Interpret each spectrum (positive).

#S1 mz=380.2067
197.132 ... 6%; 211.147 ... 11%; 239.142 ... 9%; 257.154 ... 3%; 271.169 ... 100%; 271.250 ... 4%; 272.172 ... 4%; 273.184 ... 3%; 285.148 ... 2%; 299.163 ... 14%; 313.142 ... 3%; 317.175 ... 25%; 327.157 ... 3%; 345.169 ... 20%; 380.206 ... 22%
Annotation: Ion C20H30NO6+, likely [M+NH4]+ of C20H26O6; structure open. Confidence 0.70. Elutes at 114 s.
Candidates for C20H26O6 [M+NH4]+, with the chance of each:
- C=CC1(C)CCC2C(C)(C)C3C=C(CC(=O)OC)C2(OC3=O)C1C(=O)O, p=16%
- gibberellin A25, C=C1CC23CC1CCC2C1(C(=O)O)CCCC(C)(C(=O)O)C1C3C(=O)O, p=9%
- C=C1CC23CC1CCC2C12CC(OC)C(O)C(C)(C(=O)O1)C2C3C(=O)O, p=7%
- something else, p=68%
Annotated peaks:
- 380.206: precursor
- 345.169: C20H25O5+ (H2O + NH3 lost)
- 317.175: C19H25O4+ (CH5NO2 lost)
- 299.163: C19H23O3+ (CH7NO3 lost)
- 271.169: C18H23O2+
- 239.142: C17H19O+
- 211.147: C16H19+
- 197.132: C15H17+

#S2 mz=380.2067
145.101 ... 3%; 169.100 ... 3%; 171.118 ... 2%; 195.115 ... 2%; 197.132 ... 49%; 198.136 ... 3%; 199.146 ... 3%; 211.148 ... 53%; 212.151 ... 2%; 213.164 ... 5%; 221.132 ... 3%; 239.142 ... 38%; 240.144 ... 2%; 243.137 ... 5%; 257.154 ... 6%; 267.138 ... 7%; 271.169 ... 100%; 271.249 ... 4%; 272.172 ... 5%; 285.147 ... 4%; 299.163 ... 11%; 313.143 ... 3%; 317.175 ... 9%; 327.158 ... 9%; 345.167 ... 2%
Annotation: Ion C20H30NO6+, likely [M+NH4]+ of C20H26O6; structure open. Confidence 0.78. Elutes at 115 s.
Annotated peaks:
- 327.158: C20H23O4+ (2 H2O + NH3 lost)
- 317.175: C19H25O4+ (CH5NO2 lost)
- 299.163: C19H23O3+ (CH7NO3 lost)
- 271.169: C18H23O2+
- 267.138: C18H19O2+
- 257.154: C17H21O2+
- 243.137: C16H19O2+
- 239.142: C17H19O+
- 213.164: C16H21+
- 211.148: C16H19+
- 197.132: C15H17+

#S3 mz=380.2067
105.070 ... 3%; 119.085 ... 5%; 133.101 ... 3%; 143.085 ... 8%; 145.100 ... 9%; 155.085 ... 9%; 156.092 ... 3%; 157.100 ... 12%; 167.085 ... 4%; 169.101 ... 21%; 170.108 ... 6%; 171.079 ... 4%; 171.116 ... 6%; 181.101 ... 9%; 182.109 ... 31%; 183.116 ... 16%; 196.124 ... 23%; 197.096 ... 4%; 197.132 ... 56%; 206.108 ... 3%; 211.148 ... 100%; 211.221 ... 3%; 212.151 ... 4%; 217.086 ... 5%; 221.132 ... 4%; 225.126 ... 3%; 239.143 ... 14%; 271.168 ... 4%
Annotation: Ion formula probably C20H30NO6+. Confidence 0.56. Elutes at 115 s.
Annotated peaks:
- 239.143: C17H19O+
- 221.132: C17H17+
- 217.086: C13H13O3+
- 211.148: C16H19+
- 197.132: C15H17+
- 197.096: C14H13O+
- 196.124: C15H16+•
- 183.116: C14H15+
- 182.109: C14H14+•
- 181.101: C14H13+
- 171.116: C13H15+
- 171.079: C12H11O+
- 169.101: C13H13+
- 167.085: C13H11+
- 157.100: C12H13+
- 155.085: C12H11+
- 145.100: C11H13+
- 143.085: C11H11+
- 119.085: C9H11+

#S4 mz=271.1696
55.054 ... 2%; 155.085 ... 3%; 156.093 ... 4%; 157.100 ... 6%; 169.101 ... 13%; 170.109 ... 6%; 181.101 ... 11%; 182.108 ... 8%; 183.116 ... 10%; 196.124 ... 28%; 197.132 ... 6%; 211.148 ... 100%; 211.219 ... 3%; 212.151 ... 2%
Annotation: Ion formula probably C18H23O2+. Confidence 0.66. Elutes at 115 s.
Annotated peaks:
- 211.148: C16H19+ (C2H4O2 lost)
- 197.132: C15H17+ (C3H6O2 lost)
- 196.124: C15H16+•
- 183.116: C14H15+ (C4H8O2 lost)
- 181.101: C14H13+ (C4H10O2 lost)
- 169.101: C13H13+

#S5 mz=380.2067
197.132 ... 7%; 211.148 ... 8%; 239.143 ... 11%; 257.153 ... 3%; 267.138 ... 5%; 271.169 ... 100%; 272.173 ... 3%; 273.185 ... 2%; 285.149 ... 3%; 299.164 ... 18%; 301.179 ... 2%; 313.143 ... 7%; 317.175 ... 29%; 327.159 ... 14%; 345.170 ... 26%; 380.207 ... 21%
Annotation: Ion C20H30NO6+, likely [M+NH4]+ of C20H26O6; structure open. Confidence 0.70. Elutes at 116 s.
Candidates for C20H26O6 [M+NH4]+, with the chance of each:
- C=CC1(C)CCC2C(C)(C)C3C=C(CC(=O)OC)C2(OC3=O)C1C(=O)O, p=16%
- gibberellin A25, C=C1CC23CC1CCC2C1(C(=O)O)CCCC(C)(C(=O)O)C1C3C(=O)O, p=9%
- C=C1CC23CC1CCC2C12CC(OC)C(O)C(C)(C(=O)O1)C2C3C(=O)O, p=7%
- something else, p=68%
Annotated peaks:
- 380.207: precursor
- 345.170: C20H25O5+ (H2O + NH3 lost)
- 327.159: C20H23O4+ (2 H2O + NH3 lost)
- 317.175: C19H25O4+ (CH5NO2 lost)
- 313.143: C19H21O4+ (CH9NO2 lost)
- 299.164: C19H23O3+ (CH7NO3 lost)
- 271.169: C18H23O2+
- 267.138: C18H19O2+
- 239.143: C17H19O+
- 211.148: C16H19+
- 197.132: C15H17+

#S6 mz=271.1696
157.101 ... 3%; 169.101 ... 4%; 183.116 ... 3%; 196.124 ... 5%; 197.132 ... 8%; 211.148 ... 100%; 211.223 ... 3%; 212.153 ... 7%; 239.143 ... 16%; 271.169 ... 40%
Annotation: Ion formula probably C18H23O2+. Confidence 0.66. Elutes at 116 s.
Annotated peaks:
- 271.169: precursor
- 239.143: C17H19O+ (CH4O lost)
- 211.148: C16H19+ (C2H4O2 lost)
- 197.132: C15H17+ (C3H6O2 lost)

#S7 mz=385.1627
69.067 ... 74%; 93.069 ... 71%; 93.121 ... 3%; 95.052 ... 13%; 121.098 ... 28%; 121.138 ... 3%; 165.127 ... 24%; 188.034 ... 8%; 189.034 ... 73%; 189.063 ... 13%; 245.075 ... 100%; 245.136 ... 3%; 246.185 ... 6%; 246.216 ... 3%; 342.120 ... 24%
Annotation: Ion formula probably C20H26NaO6+. A better scan would help confirm this. Much of the strong signal is not assigned to this ion. Elutes at 118 s.

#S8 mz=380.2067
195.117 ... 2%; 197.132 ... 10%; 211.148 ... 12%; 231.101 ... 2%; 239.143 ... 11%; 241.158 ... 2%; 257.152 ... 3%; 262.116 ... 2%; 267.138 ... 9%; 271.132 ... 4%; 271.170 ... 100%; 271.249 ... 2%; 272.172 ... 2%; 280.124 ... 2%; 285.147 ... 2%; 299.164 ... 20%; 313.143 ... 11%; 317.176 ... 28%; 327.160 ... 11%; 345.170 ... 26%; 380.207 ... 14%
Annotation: Ion formula probably C20H30NO6+. Confidence 0.70. Elutes at 118 s.
Candidates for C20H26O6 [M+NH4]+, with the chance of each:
- C=CC1(C)CCC2C(C)(C)C3C=C(CC(=O)OC)C2(OC3=O)C1C(=O)O, p=16%
- gibberellin A25, C=C1CC23CC1CCC2C1(C(=O)O)CCCC(C)(C(=O)O)C1C3C(=O)O, p=9%
- C=C1CC23CC1CCC2C12CC(OC)C(O)C(C)(C(=O)O1)C2C3C(=O)O, p=7%
- something else, p=68%
Annotated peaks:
- 380.207: precursor
- 345.170: C20H25O5+ (H2O + NH3 lost)
- 327.160: C20H23O4+ (2 H2O + NH3 lost)
- 317.176: C19H25O4+ (CH5NO2 lost)
- 313.143: C19H21O4+ (CH9NO2 lost)
- 299.164: C19H23O3+ (CH7NO3 lost)
- 271.170: C18H23O2+
- 271.132: C17H19O3+
- 267.138: C18H19O2+
- 239.143: C17H19O+
- 211.148: C16H19+
- 197.132: C15H17+

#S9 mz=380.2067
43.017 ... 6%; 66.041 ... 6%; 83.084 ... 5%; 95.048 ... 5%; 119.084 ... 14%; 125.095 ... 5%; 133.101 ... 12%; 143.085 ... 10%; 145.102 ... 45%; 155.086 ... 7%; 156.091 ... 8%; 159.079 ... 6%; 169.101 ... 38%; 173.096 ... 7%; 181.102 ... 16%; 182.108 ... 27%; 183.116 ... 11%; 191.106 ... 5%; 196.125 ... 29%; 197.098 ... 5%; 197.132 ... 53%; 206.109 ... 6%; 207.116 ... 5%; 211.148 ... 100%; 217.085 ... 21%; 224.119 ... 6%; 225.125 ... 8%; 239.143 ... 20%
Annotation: Ion formula probably C20H30NO6+. Confidence 0.56. Elutes at 118 s.
Annotated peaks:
- 239.143: C17H19O+
- 217.085: C13H13O3+
- 211.148: C16H19+
- 207.116: C16H15+
- 197.132: C15H17+
- 196.125: C15H16+•
- 191.106: C12H15O2+
- 183.116: C14H15+
- 182.108: C14H14+•
- 181.102: C14H13+
- 173.096: C12H13O+
- 169.101: C13H13+
- 159.079: C11H11O+
- 155.086: C12H11+
- 145.102: C11H13+
- 143.085: C11H11+
- 133.101: C10H13+
- 125.095: C8H13O+
- 119.084: C9H11+
- 43.017: C2H3O+

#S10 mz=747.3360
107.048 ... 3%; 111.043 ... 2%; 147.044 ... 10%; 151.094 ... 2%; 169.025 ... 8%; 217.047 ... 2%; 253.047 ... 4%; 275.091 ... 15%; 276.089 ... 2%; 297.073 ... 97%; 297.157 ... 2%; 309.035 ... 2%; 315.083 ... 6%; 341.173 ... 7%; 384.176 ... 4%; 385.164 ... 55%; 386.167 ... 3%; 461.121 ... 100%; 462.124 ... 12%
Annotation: Ion formula probably C40H52NaO12+. This ion alone may not settle the call. Confidence 0.71. Elutes at 118 s.
Annotated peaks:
- 385.164: C22H25O6+
- 315.083: C15H16NaO6+
- 275.091: C15H15O5+
- 253.047: C13H10NaO4+
- 169.025: C9H6NaO2+
- 147.044: C9H7O2+

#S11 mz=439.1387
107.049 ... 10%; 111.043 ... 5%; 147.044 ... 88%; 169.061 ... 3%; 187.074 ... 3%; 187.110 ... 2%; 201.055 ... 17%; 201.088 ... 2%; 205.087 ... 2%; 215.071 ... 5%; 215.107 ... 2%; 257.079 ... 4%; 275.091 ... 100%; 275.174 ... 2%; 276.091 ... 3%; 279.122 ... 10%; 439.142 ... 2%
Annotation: Ion formula probably C24H23O8+. Confidence 0.78. Elutes at 119 s.
Annotated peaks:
- 439.142: precursor
- 275.091: C15H15O5+
- 257.079: C15H13O4+
- 201.055: C12H9O3+
- 147.044: C9H7O2+
- 111.043: C6H7O2+
- 107.049: C7H7O+

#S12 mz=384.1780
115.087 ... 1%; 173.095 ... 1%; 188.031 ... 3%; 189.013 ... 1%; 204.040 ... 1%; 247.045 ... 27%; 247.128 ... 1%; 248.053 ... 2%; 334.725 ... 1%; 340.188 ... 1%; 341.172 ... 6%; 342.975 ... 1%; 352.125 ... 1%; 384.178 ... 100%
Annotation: Ion C20H27NNaO5+, likely [M+Na]+ of C20H27NO5; structure open. Confidence 0.72. Elutes at 119 s.
Annotated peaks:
- 384.178: precursor
- 341.172: C19H26NaO4+ (HNCO lost)
- 188.031: C8H7NNaO3+

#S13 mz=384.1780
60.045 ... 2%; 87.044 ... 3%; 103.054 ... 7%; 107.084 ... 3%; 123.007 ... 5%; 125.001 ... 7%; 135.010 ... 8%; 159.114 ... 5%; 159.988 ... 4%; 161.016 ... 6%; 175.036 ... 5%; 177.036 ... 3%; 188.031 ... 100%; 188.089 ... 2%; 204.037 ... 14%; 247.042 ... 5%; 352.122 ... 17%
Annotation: Ion formula probably C20H27NNaO5+. This ion alone may not settle the call. Confidence 0.88. Elutes at 120 s.
Annotated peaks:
- 188.031: C8H7NNaO3+
- 175.036: C8H8NaO3+
- 103.054: C8H7+

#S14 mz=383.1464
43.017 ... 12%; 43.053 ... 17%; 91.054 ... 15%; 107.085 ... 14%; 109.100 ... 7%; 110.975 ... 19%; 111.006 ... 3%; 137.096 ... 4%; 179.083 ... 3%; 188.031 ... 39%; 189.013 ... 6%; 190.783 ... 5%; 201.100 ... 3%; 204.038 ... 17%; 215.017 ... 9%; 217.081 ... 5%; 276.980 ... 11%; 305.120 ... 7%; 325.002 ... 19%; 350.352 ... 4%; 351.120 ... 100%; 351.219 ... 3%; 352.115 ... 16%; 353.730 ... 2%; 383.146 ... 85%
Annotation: Ion formula probably C20H24NaO6+. Confidence 0.79. Elutes at 120 s.
Annotated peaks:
- 383.146: precursor
- 351.120: C19H20NaO5+ (CH4O lost)
- 204.038: C9H9NaO4+•
- 188.031: C7H8O6+•
- 137.096: C9H13O+
- 107.085: C8H11+
- 91.054: C7H7+
- 43.053: C3H7+
- 43.017: C2H3O+

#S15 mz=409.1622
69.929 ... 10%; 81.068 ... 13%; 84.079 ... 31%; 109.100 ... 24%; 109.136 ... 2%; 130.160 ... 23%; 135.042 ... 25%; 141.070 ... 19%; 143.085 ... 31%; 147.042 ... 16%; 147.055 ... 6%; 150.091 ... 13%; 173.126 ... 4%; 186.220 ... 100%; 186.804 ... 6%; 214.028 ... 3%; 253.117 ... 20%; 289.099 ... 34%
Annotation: Fragments with one fitting formula: 143.085 C11H11+, 141.070 C11H9+. Elutes at 120 s.

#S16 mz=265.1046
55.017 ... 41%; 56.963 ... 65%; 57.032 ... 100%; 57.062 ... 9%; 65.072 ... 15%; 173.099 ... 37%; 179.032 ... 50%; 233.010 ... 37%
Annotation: Ion formula probably C12H18NaO5+. Elutes at 121 s.

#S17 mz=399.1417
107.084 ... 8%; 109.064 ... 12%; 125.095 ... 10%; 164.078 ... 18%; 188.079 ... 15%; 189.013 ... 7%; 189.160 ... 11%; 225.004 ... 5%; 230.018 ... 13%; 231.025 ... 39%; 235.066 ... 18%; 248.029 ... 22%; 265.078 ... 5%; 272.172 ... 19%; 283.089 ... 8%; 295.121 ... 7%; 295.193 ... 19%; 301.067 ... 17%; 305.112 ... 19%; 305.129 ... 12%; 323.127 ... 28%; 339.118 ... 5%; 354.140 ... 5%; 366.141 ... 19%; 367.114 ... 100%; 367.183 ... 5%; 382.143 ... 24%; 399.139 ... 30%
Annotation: Ion formula probably C20H24NaO7+. Confidence 0.80. Elutes at 122 s.
Annotated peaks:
- 399.139: precursor
- 367.114: C19H20NaO6+ (CH4O lost)
- 339.118: C18H20NaO5+ (C2H4O2 lost)
- 323.127: C20H19O4+ (H5NaO3 lost)
- 305.112: C18H18NaO3+ (C2H6O4 lost)
- 301.067: C14H14NaO6+ (C6H10O lost)
- 248.029: C10H9NaO6+•
- 231.025: C10H8NaO5+
- 230.018: C10H7NaO5+•
- 125.095: C8H13O+
- 109.064: C7H9O+

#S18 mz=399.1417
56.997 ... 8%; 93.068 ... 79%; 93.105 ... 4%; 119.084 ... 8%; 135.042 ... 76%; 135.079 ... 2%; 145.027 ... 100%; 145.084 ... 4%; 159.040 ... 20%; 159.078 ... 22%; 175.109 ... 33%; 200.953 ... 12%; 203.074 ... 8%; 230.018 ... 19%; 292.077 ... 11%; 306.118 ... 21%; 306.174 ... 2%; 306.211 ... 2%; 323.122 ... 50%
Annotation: Ion formula probably C20H24NaO7+. Confidence 0.55. Elutes at 122 s.
Annotated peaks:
- 323.122: C18H20NaO4+ (C2H4O3 lost)
- 230.018: C10H7NaO5+•
- 175.109: C10H16NaO+
- 159.078: C9H12NaO+
- 145.027: C7H6NaO2+
- 135.042: C6H8NaO2+
- 56.997: C2HO2+

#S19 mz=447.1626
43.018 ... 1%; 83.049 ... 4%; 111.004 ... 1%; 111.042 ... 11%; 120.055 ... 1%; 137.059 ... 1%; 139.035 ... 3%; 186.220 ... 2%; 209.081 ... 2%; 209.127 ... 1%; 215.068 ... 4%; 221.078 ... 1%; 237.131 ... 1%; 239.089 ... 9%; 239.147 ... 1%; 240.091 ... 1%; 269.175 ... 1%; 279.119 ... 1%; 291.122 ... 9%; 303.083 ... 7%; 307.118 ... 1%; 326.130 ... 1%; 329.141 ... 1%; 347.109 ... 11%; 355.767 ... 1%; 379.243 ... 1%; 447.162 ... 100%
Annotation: Ion C21H28NaO9+, likely [M+Na]+ of C21H28O9; structure open. Confidence 0.85. Elutes at 122 s.
Candidates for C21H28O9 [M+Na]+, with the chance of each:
- CC=C(C)C(=O)OC(c1cc(OC)c2c(c1)OCO2)C(C)OC(=O)C(C)(O)C(C)O (in silico), p=16%
- something else, p=84%
Annotated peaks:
- 447.162: precursor
- 347.109: C16H20NaO7+
- 307.118: C16H19O6+
- 303.083: C14H16NaO6+
- 291.122: C16H19O5+
- 279.119: C13H20NaO5+
- 269.175: C15H25O4+
- 239.147: C10H23O6+
- 239.089: C10H16NaO5+
- 237.131: C10H21O6+
- 221.078: C10H14NaO4+
- 215.068: C11H12NaO3+
- 209.081: C11H13O4+
- 137.059: C8H9O2+
- 111.042: C4H8NaO2+
- 111.004: C3H4NaO3+
- 83.049: C5H7O+
- 43.018: C2H3O+

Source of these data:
Sample origin: Thapsia garganica
Preparation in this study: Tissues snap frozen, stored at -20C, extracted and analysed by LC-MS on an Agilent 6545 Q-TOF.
Dataset: Thapsia Chemical Defense
